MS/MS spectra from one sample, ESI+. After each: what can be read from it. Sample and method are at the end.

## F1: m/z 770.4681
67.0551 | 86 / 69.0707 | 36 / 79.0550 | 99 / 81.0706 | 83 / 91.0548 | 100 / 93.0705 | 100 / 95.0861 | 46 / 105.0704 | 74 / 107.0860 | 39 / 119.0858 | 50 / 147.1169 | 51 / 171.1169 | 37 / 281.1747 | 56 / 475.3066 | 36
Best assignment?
Low-mass fragments fit 171.1169 C13H15+, 147.1169 C11H15+, 119.0858 C9H11+, 107.0860 C8H11+, 105.0704 C8H9+, 95.0861 C7H11+, 93.0705 C7H9+, 91.0548 C7H7+, 81.0706 C6H9+, 79.0550 C6H7+. Collision energy 27.5.

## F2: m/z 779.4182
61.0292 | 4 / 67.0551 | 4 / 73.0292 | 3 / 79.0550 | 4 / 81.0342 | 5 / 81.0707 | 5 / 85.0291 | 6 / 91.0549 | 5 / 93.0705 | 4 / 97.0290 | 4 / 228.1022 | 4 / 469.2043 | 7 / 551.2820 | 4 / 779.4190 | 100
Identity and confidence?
Low-mass fragments fit 97.0290 C5H5O2+, 93.0705 C7H9+, 91.0549 C7H7+, 85.0291 C4H5O2+, 81.0707 C6H9+, 81.0342 C5H5O+, 79.0550 C6H7+. Collision energy 27.5.

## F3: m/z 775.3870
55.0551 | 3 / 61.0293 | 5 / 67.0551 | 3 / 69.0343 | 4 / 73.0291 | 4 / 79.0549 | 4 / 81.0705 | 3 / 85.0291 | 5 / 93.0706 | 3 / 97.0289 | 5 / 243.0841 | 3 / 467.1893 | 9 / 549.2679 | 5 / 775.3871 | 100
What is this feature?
Low-mass fragments fit 97.0289 C5H5O2+, 93.0706 C7H9+, 85.0291 C4H5O2+, 81.0705 C6H9+, 79.0549 C6H7+, 73.0291 C3H5O2+. Collision energy 27.5.

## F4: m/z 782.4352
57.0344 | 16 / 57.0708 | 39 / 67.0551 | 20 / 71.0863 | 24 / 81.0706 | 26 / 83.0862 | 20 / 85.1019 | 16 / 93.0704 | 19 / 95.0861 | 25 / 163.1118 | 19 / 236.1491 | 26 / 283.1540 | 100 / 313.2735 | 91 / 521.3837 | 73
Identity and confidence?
Low-mass fragments fit 163.1118 C11H15O+, 95.0861 C7H11+, 93.0704 C7H9+, 85.1019 C6H13+, 83.0862 C6H11+, 81.0706 C6H9+. Collision energy 27.5.

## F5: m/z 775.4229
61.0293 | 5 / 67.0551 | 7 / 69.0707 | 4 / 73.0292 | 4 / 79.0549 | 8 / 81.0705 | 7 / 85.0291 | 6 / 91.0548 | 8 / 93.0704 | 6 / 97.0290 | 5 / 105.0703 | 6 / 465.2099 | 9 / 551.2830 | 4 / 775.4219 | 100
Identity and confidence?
Low-mass fragments fit 105.0703 C8H9+, 97.0290 C5H5O2+, 93.0704 C7H9+, 91.0548 C7H7+, 85.0291 C4H5O2+, 81.0705 C6H9+, 79.0549 C6H7+, 73.0292 C3H5O2+. Collision energy 27.5.

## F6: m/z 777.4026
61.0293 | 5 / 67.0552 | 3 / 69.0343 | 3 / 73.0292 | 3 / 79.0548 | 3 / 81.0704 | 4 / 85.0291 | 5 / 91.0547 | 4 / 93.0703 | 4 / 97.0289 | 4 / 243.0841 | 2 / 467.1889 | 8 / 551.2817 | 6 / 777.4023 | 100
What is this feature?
Low-mass fragments fit 97.0289 C5H5O2+, 93.0703 C7H9+, 91.0547 C7H7+, 85.0291 C4H5O2+, 81.0704 C6H9+, 79.0548 C6H7+, 73.0292 C3H5O2+. Collision energy 27.5.

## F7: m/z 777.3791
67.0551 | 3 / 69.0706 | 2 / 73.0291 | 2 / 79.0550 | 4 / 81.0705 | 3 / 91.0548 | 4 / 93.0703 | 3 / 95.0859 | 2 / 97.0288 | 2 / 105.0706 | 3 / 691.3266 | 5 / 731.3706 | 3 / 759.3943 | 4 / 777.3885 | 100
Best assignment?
Low-mass fragments fit 105.0706 C8H9+, 97.0288 C5H5O2+, 95.0859 C7H11+, 93.0703 C7H9+, 91.0548 C7H7+, 81.0705 C6H9+, 79.0550 C6H7+, 73.0291 C3H5O2+, 69.0706 C5H9+. Collision energy 27.5.

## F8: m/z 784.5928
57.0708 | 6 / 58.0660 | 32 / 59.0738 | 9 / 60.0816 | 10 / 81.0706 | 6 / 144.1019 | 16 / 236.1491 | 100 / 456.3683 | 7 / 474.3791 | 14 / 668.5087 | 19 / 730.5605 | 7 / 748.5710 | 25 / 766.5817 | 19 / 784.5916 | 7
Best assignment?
Low-mass fragments fit 144.1019 C7H14NO2+, 81.0706 C6H9+. Collision energy 27.5.

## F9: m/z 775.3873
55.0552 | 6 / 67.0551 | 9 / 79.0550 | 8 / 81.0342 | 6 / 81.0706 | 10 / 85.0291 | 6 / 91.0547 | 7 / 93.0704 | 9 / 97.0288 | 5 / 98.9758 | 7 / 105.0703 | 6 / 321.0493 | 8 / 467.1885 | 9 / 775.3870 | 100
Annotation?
Low-mass fragments fit 105.0703 C8H9+, 97.0288 C5H5O2+, 93.0704 C7H9+, 91.0547 C7H7+, 85.0291 C4H5O2+, 81.0706 C6H9+, 81.0342 C5H5O+, 79.0550 C6H7+. Collision energy 27.5.

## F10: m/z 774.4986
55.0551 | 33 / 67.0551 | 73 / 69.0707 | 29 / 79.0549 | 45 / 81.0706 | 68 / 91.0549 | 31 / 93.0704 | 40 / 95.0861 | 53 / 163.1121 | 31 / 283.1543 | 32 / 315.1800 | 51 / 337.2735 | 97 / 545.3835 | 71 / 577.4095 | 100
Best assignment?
Low-mass fragments fit 163.1121 C11H15O+, 95.0861 C7H11+, 93.0704 C7H9+, 91.0549 C7H7+, 81.0706 C6H9+, 79.0549 C6H7+. Collision energy 27.5.

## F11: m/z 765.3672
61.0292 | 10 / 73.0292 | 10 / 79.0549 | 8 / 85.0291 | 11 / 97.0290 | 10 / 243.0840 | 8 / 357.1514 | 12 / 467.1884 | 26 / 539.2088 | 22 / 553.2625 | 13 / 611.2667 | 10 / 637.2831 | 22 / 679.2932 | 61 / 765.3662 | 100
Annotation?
Low-mass fragments fit 97.0290 C5H5O2+, 85.0291 C4H5O2+, 79.0549 C6H7+. Collision energy 27.5.

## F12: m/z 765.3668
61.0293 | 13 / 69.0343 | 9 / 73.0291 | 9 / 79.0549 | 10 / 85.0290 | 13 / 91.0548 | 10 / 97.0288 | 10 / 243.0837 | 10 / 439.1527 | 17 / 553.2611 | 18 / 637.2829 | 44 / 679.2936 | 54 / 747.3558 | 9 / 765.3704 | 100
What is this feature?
Low-mass fragments fit 97.0288 C5H5O2+, 91.0548 C7H7+, 85.0290 C4H5O2+, 79.0549 C6H7+, 73.0291 C3H5O2+. Collision energy 27.5.

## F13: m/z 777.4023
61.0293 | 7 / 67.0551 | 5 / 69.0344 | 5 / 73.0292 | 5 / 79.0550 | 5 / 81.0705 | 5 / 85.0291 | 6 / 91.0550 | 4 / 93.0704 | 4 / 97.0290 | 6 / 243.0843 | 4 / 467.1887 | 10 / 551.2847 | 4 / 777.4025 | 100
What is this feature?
Low-mass fragments fit 97.0290 C5H5O2+, 93.0704 C7H9+, 91.0550 C7H7+, 85.0291 C4H5O2+, 81.0705 C6H9+, 79.0550 C6H7+. Collision energy 27.5.

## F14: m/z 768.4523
67.0550 | 89 <C5H7+> / 79.0549 | 91 <C6H7+> / 81.0705 | 93 <C6H9+> / 91.0548 | 100 <C7H7+> / 93.0704 | 88 <C7H9+> / 105.0702 | 81 <C8H9+> / 107.0859 | 50 <C8H11+> / 109.1015 | 50 <C8H13+> / 133.1012 | 71 <C10H13+> / 253.1433 | 97 <C14H21O4+> / 273.1845 | 41 / 281.1746 | 62 <C16H25O4+> / 291.1952 | 40 <C18H27O3+> / 571.3627 | 89 <C34H51O7+>
Best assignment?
Ion C40H66NO13+, likely [M+NH4]+ of C40H62O13; structure open. Collision energy 27.5.

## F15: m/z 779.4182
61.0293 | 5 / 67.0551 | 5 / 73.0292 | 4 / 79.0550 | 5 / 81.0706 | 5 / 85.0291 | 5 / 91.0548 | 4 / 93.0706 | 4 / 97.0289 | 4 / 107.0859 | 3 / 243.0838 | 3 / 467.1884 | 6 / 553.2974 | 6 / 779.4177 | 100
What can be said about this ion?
Low-mass fragments fit 107.0859 C8H11+, 97.0289 C5H5O2+, 93.0706 C7H9+, 91.0548 C7H7+, 85.0291 C4H5O2+, 81.0706 C6H9+, 79.0550 C6H7+. Collision energy 27.5.

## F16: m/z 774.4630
55.0551 | 30 <C4H7+> / 67.0551 | 63 <C5H7+> / 79.0550 | 60 <C6H7+> / 81.0342 | 33 <C5H5O+> / 81.0706 | 73 <C6H9+> / 91.0548 | 48 <C7H7+> / 93.0705 | 58 <C7H9+> / 95.0861 | 30 <C7H11+> / 105.0703 | 34 <C8H9+> / 107.0860 | 33 <C8H11+> / 163.1118 | 27 <C11H15O+> / 269.1745 | 27 <C15H25O4+> / 283.1540 | 69 <C15H23O5+> / 477.2851 | 100 <C27H41O7+>
Which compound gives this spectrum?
Best ion formula, uncertain: C39H68NO14+. Collision energy 27.5.

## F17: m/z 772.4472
55.0551 | 36 <C4H7+> / 67.0551 | 56 <C5H7+> / 79.0549 | 53 <C6H7+> / 81.0706 | 66 <C6H9+> / 91.0549 | 40 <C7H7+> / 93.0705 | 56 <C7H9+> / 105.0704 | 36 <C8H9+> / 107.0860 | 36 <C8H11+> / 119.0859 | 27 <C9H11+> / 163.1120 | 30 <C11H15O+> / 275.2006 | 33 <C18H27O2+> / 283.1542 | 100 <C15H23O5+> / 477.2848 | 68 <C27H41O7+> / 557.3471 | 40
Which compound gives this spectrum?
Ion C39H66NO14+, likely [M+NH4]+ of C39H62O14; structure open. Collision energy 27.5.

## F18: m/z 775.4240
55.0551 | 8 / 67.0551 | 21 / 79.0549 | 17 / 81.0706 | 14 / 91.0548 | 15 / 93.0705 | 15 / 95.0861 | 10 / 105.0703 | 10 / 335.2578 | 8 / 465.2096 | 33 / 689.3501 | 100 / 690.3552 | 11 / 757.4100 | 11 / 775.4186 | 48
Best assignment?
Low-mass fragments fit 105.0703 C8H9+, 95.0861 C7H11+, 93.0705 C7H9+, 91.0548 C7H7+, 81.0706 C6H9+, 79.0549 C6H7+. Collision energy 27.5.

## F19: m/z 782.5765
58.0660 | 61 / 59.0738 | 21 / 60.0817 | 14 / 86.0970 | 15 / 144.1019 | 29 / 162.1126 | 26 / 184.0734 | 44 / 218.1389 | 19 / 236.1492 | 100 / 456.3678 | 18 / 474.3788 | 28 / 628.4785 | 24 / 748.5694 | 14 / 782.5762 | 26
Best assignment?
Low-mass fragments fit 162.1126 C7H16NO3+, 144.1019 C7H14NO2+, 86.0970 C5H12N+. Collision energy 27.5.

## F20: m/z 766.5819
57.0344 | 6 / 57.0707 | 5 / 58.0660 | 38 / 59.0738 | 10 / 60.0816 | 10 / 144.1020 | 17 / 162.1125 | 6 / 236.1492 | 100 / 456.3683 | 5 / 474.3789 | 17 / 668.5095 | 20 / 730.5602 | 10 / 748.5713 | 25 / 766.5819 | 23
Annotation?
Precursor loses H2O to 748.5713. Low-mass fragments fit 162.1125 C7H16NO3+, 144.1020 C7H14NO2+. Collision energy 27.5.

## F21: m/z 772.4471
55.0551 | 23 <C4H7+> / 67.0551 | 51 <C5H7+> / 79.0549 | 42 <C6H7+> / 81.0706 | 54 <C6H9+> / 91.0548 | 35 <C7H7+> / 93.0705 | 53 <C7H9+> / 95.0861 | 21 <C7H11+> / 105.0703 | 27 <C8H9+> / 107.0859 | 28 <C8H11+> / 163.1118 | 24 <C11H15O+> / 269.1746 | 29 <C15H25O4+> / 283.1540 | 76 <C15H23O5+> / 463.2686 | 21 / 477.2847 | 100 <C27H41O7+>
Best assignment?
Ion C39H66NO14+, likely [M+NH4]+ of C39H62O14; structure open. Collision energy 27.5.

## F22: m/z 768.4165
57.0344 | 19 <C3H5O+> / 67.0551 | 24 <C5H7+> / 79.0549 | 24 <C6H7+> / 81.0706 | 24 <C6H9+> / 83.0498 | 23 <C5H7O+> / 91.0548 | 25 <C7H7+> / 93.0704 | 25 <C7H9+> / 105.0702 | 17 <C8H9+> / 107.0496 | 26 <C7H7O+> / 163.1117 | 19 <C11H15O+> / 283.1541 | 67 <C15H23O5+> / 289.1799 | 30 <C18H25O3+> / 363.2167 | 30 <C21H31O5+> / 571.3262 | 100 <C33H47O8+>
What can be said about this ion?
Ion C39H62NO14+, likely [M+NH4]+ of C39H58O14; structure open. Collision energy 27.5.

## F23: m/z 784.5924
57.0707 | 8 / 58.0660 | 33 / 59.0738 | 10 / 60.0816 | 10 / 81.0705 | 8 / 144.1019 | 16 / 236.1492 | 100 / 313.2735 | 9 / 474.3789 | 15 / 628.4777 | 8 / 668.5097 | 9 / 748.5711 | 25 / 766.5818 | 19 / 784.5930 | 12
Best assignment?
Precursor loses H2O to 766.5818, 2 H2O to 748.5711. Low-mass fragments fit 144.1019 C7H14NO2+, 81.0705 C6H9+. Collision energy 27.5.

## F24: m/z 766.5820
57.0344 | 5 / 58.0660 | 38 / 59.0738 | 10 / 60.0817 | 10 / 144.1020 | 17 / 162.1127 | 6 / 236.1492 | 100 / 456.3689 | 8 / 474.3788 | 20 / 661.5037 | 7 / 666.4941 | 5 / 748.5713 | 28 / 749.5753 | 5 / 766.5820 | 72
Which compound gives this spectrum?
Low-mass fragments fit 162.1127 C7H16NO3+, 144.1020 C7H14NO2+. Collision energy 27.5.

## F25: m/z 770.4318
67.0551 | 41 <C5H7+> / 79.0550 | 34 <C6H7+> / 81.0706 | 47 <C6H9+> / 91.0548 | 41 <C7H7+> / 93.0705 | 36 <C7H9+> / 105.0703 | 35 <C8H9+> / 107.0860 | 31 <C8H11+> / 109.1016 | 35 <C8H13+> / 133.1013 | 51 <C10H13+> / 151.1119 | 24 <C10H15O+> / 253.1435 | 100 <C14H21O4+> / 283.1539 | 35 <C15H23O5+> / 479.2642 | 23 <C26H39O8+> / 573.3422 | 37 <C33H49O8+>
What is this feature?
Ion C39H64NO14+, likely [M+NH4]+ of C39H60O14; structure open. Collision energy 27.5.

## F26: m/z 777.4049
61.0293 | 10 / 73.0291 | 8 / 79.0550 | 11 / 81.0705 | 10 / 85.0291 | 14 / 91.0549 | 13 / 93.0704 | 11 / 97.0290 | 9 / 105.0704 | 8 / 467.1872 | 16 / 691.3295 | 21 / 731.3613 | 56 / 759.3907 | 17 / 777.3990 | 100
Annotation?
Low-mass fragments fit 105.0704 C8H9+, 97.0290 C5H5O2+, 93.0704 C7H9+, 91.0549 C7H7+, 85.0291 C4H5O2+, 81.0705 C6H9+, 79.0550 C6H7+, 73.0291 C3H5O2+. Collision energy 27.5.

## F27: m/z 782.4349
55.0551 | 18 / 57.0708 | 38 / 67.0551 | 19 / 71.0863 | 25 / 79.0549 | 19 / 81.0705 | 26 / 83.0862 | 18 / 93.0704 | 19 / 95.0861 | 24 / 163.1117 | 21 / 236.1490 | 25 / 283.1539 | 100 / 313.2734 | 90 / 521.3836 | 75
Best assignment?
Low-mass fragments fit 163.1117 C11H15O+, 95.0861 C7H11+, 93.0704 C7H9+, 83.0862 C6H11+, 81.0705 C6H9+, 79.0549 C6H7+, 71.0863 C5H11+. Collision energy 27.5.

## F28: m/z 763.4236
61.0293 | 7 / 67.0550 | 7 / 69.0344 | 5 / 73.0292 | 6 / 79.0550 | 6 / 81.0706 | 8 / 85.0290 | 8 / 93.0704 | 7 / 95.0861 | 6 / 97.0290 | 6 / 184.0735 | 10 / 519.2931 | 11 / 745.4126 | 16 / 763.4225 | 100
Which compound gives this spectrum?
Low-mass fragments fit 97.0290 C5H5O2+, 95.0861 C7H11+, 93.0704 C7H9+, 85.0290 C4H5O2+, 81.0706 C6H9+, 79.0550 C6H7+. Collision energy 27.5.

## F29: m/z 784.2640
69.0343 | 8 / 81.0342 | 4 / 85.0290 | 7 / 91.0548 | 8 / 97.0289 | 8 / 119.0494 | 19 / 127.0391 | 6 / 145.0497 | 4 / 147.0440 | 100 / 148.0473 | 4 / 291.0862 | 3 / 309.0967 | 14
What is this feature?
Low-mass fragments fit 127.0391 C6H7O3+, 97.0289 C5H5O2+, 91.0548 C7H7+, 85.0290 C4H5O2+. Collision energy 27.5.

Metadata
Study organism: Lygodium japonicum
Instrument: Q Exactive
Title: Reference metabolome of Lygodium japonicum, several tissues, redundant spectra removed
